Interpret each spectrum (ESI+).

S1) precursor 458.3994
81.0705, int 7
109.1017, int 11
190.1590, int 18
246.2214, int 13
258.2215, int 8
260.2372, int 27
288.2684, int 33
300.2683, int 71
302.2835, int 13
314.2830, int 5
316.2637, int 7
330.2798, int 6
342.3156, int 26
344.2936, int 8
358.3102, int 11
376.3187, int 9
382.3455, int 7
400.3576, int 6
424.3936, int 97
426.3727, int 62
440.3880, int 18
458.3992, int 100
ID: Mass differences fit H2O to 440.3880, CH4O to 426.3727. Assigned ions: 426.3727 C29H48NO+, 300.2683 C21H34N+, 288.2684 C20H34N+, 260.2372 C18H30N+. Ion C30H52NO2+, likely [M+H]+ of C30H51NO2; structure open. tR 451 s.

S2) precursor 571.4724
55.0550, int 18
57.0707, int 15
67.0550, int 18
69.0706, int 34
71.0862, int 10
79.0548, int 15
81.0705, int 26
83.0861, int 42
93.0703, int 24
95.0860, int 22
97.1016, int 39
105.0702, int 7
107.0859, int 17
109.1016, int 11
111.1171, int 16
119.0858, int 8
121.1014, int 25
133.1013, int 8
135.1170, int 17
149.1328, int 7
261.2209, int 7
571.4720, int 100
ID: Fragments: 97.1016 C7H13+, 83.0861 C6H11+, 69.0706 C5H9+. Tentative composition C37H63O4+. tR 451 s.

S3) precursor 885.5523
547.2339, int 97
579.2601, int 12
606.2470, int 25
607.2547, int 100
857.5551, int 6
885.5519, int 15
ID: Fragment formulas: 607.2547 C35H35N4O6+, 547.2339 C33H31N4O4+. [M+H]+ of C55H72N4O6; a weak lead is Pheophytin-b, C=Cc1c(C)c2cc3nc(c4c5[nH]c(cc6nc(cc1[nH]2)C(C=O)=C6CC)c(C)c5C(=O)C4C(=O)OC)C(CCC(=O)OCC=C(C)CCCC(C)CCCC(C)CCCC(C)C)C3C or something close to it. tR 451 s.
Structure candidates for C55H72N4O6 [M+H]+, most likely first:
- Pheophytin-b, C=Cc1c(C)c2cc3nc(c4c5[nH]c(cc6nc(cc1[nH]2)C(C=O)=C6CC)c(C)c5C(=O)C4C(=O)OC)C(CCC(=O)OCC=C(C)CCCC(C)CCCC(C)CCCC(C)C)C3C 67%
- not listed 33%

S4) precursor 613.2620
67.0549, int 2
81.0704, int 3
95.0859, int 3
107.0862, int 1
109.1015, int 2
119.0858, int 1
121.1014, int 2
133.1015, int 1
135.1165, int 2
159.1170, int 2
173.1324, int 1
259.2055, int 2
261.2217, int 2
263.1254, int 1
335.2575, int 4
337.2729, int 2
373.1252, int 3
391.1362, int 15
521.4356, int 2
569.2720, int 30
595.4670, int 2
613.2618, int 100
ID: Mass differences fit CO2 to 569.2720. Assigned ions: 569.2720 C30H42NaO9+, 391.1362 C18H24NaO8+, 373.1252 C18H22NaO7+, 335.2575 C21H35O3+, 95.0859 C7H11+, 81.0704 C6H9+. Tentative composition C31H42NaO11+. tR 452 s.

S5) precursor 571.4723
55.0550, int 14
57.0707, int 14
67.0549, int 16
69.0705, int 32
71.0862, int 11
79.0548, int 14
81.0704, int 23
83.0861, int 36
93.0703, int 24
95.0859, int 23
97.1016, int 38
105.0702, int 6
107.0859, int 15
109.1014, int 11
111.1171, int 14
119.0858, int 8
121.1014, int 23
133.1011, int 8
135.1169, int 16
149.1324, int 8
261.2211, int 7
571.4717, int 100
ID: Assigned ions: 97.1016 C7H13+, 83.0861 C6H11+, 69.0705 C5H9+. Tentative composition C37H63O4+. tR 452 s.

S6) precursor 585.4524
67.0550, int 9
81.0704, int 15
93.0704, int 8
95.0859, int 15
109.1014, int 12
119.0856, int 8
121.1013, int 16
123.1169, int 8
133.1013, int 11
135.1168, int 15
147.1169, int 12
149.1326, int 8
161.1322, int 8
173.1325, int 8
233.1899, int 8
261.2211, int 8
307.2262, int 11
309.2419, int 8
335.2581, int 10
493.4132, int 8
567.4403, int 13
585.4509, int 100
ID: Assigned ions: 135.1168 C10H15+, 121.1013 C9H13+, 95.0859 C7H11+, 81.0704 C6H9+. Tentative composition C37H61O5+. tR 453 s.

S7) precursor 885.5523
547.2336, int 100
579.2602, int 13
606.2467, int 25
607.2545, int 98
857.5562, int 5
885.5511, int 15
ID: Assigned ions: 607.2545 C35H35N4O6+, 547.2336 C33H31N4O4+. [M+H]+ of C55H72N4O6; a weak lead is Pheophytin-b, C=Cc1c(C)c2cc3nc(c4c5[nH]c(cc6nc(cc1[nH]2)C(C=O)=C6CC)c(C)c5C(=O)C4C(=O)OC)C(CCC(=O)OCC=C(C)CCCC(C)CCCC(C)CCCC(C)C)C3C or something close to it. Likely class: Tetrapyrroles and derivatives. tR 453 s.
Structure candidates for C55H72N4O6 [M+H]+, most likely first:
- Pheophytin-b, C=Cc1c(C)c2cc3nc(c4c5[nH]c(cc6nc(cc1[nH]2)C(C=O)=C6CC)c(C)c5C(=O)C4C(=O)OC)C(CCC(=O)OCC=C(C)CCCC(C)CCCC(C)CCCC(C)C)C3C 67%
- not listed 33%

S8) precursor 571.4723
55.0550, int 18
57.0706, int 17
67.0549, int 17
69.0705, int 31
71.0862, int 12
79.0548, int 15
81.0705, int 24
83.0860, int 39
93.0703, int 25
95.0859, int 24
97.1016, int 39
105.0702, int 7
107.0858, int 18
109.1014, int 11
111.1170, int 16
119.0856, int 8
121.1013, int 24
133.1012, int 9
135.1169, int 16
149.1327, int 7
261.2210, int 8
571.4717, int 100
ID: Fragment formulas: 121.1013 C9H13+, 97.1016 C7H13+, 95.0859 C7H11+, 93.0703 C7H9+, 83.0860 C6H11+, 69.0705 C5H9+. Tentative composition C37H63O4+. tR 453 s.

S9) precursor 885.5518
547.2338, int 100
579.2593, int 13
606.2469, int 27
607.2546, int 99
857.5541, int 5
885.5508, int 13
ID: Peaks explained: 607.2546 C35H35N4O6+, 579.2593 C34H35N4O5+, 547.2338 C33H31N4O4+. [M+H]+ of C55H72N4O6; a weak lead is Pheophytin-b, C=Cc1c(C)c2cc3nc(c4c5[nH]c(cc6nc(cc1[nH]2)C(C=O)=C6CC)c(C)c5C(=O)C4C(=O)OC)C(CCC(=O)OCC=C(C)CCCC(C)CCCC(C)CCCC(C)C)C3C or something close to it. Likely class: Tetrapyrroles and derivatives. tR 454 s.
Structure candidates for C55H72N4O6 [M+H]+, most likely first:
- Pheophytin-b, C=Cc1c(C)c2cc3nc(c4c5[nH]c(cc6nc(cc1[nH]2)C(C=O)=C6CC)c(C)c5C(=O)C4C(=O)OC)C(CCC(=O)OCC=C(C)CCCC(C)CCCC(C)CCCC(C)C)C3C 67%
- not listed 33%

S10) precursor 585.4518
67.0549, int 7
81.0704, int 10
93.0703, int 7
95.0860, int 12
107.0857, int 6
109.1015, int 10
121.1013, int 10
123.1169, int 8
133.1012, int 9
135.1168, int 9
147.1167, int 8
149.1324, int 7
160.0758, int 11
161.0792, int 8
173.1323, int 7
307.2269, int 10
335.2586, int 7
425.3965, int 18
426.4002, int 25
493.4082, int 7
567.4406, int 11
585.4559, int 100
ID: Mass differences fit H2O to 567.4406. Fragments with one fitting formula: 147.1167 C11H15+, 135.1168 C10H15+, 133.1012 C10H13+, 123.1169 C9H15+, 121.1013 C9H13+, 109.1015 C8H13+, 95.0860 C7H11+, 81.0704 C6H9+. No formula scored well. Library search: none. tR 454 s.

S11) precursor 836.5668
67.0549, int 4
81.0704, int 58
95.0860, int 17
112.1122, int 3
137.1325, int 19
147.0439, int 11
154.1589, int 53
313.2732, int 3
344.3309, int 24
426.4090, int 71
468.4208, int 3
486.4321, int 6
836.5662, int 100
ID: Fragments with one fitting formula: 154.1589 C10H20N+, 137.1325 C10H17+, 95.0860 C7H11+, 81.0704 C6H9+. No formula scored well. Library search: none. tR 455 s.

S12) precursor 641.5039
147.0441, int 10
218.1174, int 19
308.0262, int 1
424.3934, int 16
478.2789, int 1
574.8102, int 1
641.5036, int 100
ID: Formula candidates: C43H65N2O2+ (score 0.57, explains 82%). If C43H65N2O2+: main product ions: 424.3934 C30H50N+, 218.1174 C13H16NO2+, 147.0441 C9H7O2+. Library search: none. tR 455 s.

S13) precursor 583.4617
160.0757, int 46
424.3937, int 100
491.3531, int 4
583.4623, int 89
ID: Formula candidates: C40H59N2O+ (score 0.29, explains 73%). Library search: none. tR 455 s.

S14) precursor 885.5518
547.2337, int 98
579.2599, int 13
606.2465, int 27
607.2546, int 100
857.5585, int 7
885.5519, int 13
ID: Fragment formulas: 857.5585 C54H73N4O5+, 607.2546 C35H35N4O6+, 579.2599 C34H35N4O5+, 547.2337 C33H31N4O4+. [M+H]+ of C55H72N4O6; a weak lead is Pheophytin-b, C=Cc1c(C)c2cc3nc(c4c5[nH]c(cc6nc(cc1[nH]2)C(C=O)=C6CC)c(C)c5C(=O)C4C(=O)OC)C(CCC(=O)OCC=C(C)CCCC(C)CCCC(C)CCCC(C)C)C3C or something close to it. Likely class: Tetrapyrroles and derivatives. tR 456 s.
Structure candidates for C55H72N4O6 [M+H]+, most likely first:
- Pheophytin-b, C=Cc1c(C)c2cc3nc(c4c5[nH]c(cc6nc(cc1[nH]2)C(C=O)=C6CC)c(C)c5C(=O)C4C(=O)OC)C(CCC(=O)OCC=C(C)CCCC(C)CCCC(C)CCCC(C)C)C3C 67%
- not listed 33%

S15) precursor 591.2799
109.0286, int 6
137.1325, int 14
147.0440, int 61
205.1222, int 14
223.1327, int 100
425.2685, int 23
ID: Peaks explained: 425.2685 C27H37O4+, 223.1327 C13H19O3+, 147.0440 C9H7O2+. Tentative composition C31H43O11+. tR 456 s.

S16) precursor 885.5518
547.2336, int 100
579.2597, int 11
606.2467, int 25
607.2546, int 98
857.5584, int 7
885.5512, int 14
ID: Main product ions: 857.5584 C54H73N4O5+, 607.2546 C35H35N4O6+, 579.2597 C34H35N4O5+, 547.2336 C33H31N4O4+. [M+H]+ of C55H72N4O6; a weak lead is Pheophytin-b, C=Cc1c(C)c2cc3nc(c4c5[nH]c(cc6nc(cc1[nH]2)C(C=O)=C6CC)c(C)c5C(=O)C4C(=O)OC)C(CCC(=O)OCC=C(C)CCCC(C)CCCC(C)CCCC(C)C)C3C or something close to it. tR 457 s.
Structure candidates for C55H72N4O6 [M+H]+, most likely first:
- Pheophytin-b, C=Cc1c(C)c2cc3nc(c4c5[nH]c(cc6nc(cc1[nH]2)C(C=O)=C6CC)c(C)c5C(=O)C4C(=O)OC)C(CCC(=O)OCC=C(C)CCCC(C)CCCC(C)CCCC(C)C)C3C 67%
- not listed 33%

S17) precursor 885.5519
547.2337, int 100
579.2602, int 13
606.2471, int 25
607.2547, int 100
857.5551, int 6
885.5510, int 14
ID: Main product ions: 607.2547 C35H35N4O6+, 579.2602 C34H35N4O5+, 547.2337 C33H31N4O4+. [M+H]+ of C55H72N4O6; a weak lead is Pheophytin-b, C=Cc1c(C)c2cc3nc(c4c5[nH]c(cc6nc(cc1[nH]2)C(C=O)=C6CC)c(C)c5C(=O)C4C(=O)OC)C(CCC(=O)OCC=C(C)CCCC(C)CCCC(C)CCCC(C)C)C3C or something close to it. Likely class: Tetrapyrroles and derivatives. tR 458 s.
Structure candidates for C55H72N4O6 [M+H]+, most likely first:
- Pheophytin-b, C=Cc1c(C)c2cc3nc(c4c5[nH]c(cc6nc(cc1[nH]2)C(C=O)=C6CC)c(C)c5C(=O)C4C(=O)OC)C(CCC(=O)OCC=C(C)CCCC(C)CCCC(C)CCCC(C)C)C3C 67%
- not listed 33%

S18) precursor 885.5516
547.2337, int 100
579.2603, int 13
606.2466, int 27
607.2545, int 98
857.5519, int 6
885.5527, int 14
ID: Assigned ions: 607.2545 C35H35N4O6+, 579.2603 C34H35N4O5+, 547.2337 C33H31N4O4+. [M+H]+ of C55H72N4O6; a weak lead is Pheophytin-b, C=Cc1c(C)c2cc3nc(c4c5[nH]c(cc6nc(cc1[nH]2)C(C=O)=C6CC)c(C)c5C(=O)C4C(=O)OC)C(CCC(=O)OCC=C(C)CCCC(C)CCCC(C)CCCC(C)C)C3C or something close to it. Likely class: Tetrapyrroles and derivatives. tR 459 s.
Structure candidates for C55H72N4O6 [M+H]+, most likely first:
- Pheophytin-b, C=Cc1c(C)c2cc3nc(c4c5[nH]c(cc6nc(cc1[nH]2)C(C=O)=C6CC)c(C)c5C(=O)C4C(=O)OC)C(CCC(=O)OCC=C(C)CCCC(C)CCCC(C)CCCC(C)C)C3C 67%
- not listed 33%

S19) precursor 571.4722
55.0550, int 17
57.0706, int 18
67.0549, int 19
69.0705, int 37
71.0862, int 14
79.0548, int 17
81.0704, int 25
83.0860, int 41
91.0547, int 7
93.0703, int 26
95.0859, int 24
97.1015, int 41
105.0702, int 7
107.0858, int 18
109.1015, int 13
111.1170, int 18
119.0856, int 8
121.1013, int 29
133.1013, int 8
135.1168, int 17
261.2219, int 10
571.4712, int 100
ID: Fragments: 97.1015 C7H13+, 83.0860 C6H11+, 69.0705 C5H9+. Tentative composition C37H63O4+. tR 459 s.

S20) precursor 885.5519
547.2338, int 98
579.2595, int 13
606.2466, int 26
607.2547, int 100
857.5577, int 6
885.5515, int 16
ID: Peaks explained: 857.5577 C54H73N4O5+, 607.2547 C35H35N4O6+, 579.2595 C34H35N4O5+, 547.2338 C33H31N4O4+. [M+H]+ of C55H72N4O6; a weak lead is Pheophytin-b, C=Cc1c(C)c2cc3nc(c4c5[nH]c(cc6nc(cc1[nH]2)C(C=O)=C6CC)c(C)c5C(=O)C4C(=O)OC)C(CCC(=O)OCC=C(C)CCCC(C)CCCC(C)CCCC(C)C)C3C or something close to it. tR 460 s.
Structure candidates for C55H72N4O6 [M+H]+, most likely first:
- Pheophytin-b, C=Cc1c(C)c2cc3nc(c4c5[nH]c(cc6nc(cc1[nH]2)C(C=O)=C6CC)c(C)c5C(=O)C4C(=O)OC)C(CCC(=O)OCC=C(C)CCCC(C)CCCC(C)CCCC(C)C)C3C 67%
- not listed 33%

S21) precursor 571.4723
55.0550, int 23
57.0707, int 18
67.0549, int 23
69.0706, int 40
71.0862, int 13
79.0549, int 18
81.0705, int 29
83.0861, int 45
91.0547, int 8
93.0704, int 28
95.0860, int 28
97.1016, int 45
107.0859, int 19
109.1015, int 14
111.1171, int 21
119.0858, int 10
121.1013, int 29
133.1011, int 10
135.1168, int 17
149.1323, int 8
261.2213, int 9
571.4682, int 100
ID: Fragments with one fitting formula: 121.1013 C9H13+, 111.1171 C8H15+, 107.0859 C8H11+, 97.1016 C7H13+, 95.0860 C7H11+, 93.0704 C7H9+, 83.0861 C6H11+, 81.0705 C6H9+. No formula scored well. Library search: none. tR 461 s.

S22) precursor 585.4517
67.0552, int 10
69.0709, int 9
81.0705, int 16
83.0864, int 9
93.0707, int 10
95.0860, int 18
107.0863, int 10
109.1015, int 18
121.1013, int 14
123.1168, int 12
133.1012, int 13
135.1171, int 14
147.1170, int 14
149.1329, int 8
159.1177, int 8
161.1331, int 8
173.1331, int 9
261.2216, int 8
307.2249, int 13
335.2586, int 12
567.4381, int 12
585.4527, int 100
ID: Assigned ions: 147.1170 C11H15+, 135.1171 C10H15+, 121.1013 C9H13+, 109.1015 C8H13+, 95.0860 C7H11+, 81.0705 C6H9+. Tentative composition C37H61O5+. tR 461 s.

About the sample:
Source: Citrus hystrix
MS platform: Orbitrap Fusion
Run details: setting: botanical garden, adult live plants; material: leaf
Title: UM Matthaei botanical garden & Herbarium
